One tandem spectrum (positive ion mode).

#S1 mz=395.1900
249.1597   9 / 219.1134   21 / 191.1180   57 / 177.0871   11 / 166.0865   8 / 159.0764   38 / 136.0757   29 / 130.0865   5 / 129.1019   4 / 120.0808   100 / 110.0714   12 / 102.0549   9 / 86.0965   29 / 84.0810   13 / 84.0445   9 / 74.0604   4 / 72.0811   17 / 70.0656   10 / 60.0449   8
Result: Ion C18H27N4O6+, likely [M+H]+ of C18H26N4O6; structure open. This scan alone may not settle the call. RT = 78 s.
Candidates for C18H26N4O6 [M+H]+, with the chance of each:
- Val-Asn-Tyr, CC(C)C(N)C(=O)NC(CC(N)=O)C(=O)NC(Cc1ccc(O)cc1)C(=O)O 0.20
- something else 0.80
Annotated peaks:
- 249.1597: C14H21N2O2+ (C4H6N2O4 lost)
- 219.1134: C12H15N2O2+ (C6H12N2O4 lost)
- 191.1180: C11H15N2O+
- 177.0871: C6H13N2O4+
- 166.0865: C9H12NO2+
- 159.0764: C6H11N2O3+
- 136.0757: C8H10NO+
- 130.0865: C6H12NO2+
- 129.1019: C6H13N2O+
- 120.0808: C8H10N+
- 110.0714: C5H8N3+
- 102.0549: C4H8NO2+
- 86.0965: C5H12N+
- 84.0810: C5H10N+
- 84.0445: C4H6NO+
- 74.0604: C3H8NO+
- 72.0811: C4H10N+
- 70.0656: C4H8N+
- 60.0449: C2H6NO+

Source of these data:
Species: Mus musculus
Instrument: Q Exactive
Preparation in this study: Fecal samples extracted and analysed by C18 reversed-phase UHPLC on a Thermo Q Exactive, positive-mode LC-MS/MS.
Treatment: control (no sleep disruption)
Method: C18 RP UHPLC, Q Exactive, positive mode
Material: feces
Latitude and longitude as deposited: 42.06 N, 87.67 W
Time: day 2 of sleep disruption
Medium: regular chow diet
Strain: C57BL/6N
Title: ONR MouseStudy
